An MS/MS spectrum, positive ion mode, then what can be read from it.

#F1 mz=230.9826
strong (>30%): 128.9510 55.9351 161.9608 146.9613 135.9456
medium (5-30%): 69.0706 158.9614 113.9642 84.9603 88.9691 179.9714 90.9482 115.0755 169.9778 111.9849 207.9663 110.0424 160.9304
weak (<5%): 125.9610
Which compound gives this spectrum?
Likely inorganic or metal-containing ion. Elutes at 205 s.

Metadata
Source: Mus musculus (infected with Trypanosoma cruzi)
Instrument: Q Exactive
Sample: method: polar C18, positive mode, Q Exactive; health: acute Chagas disease; latitude and longitude as deposited: 35.19 N, 97.44 W; material: blood plasma; extract: methanol (100%); treatment: vehicle
Study: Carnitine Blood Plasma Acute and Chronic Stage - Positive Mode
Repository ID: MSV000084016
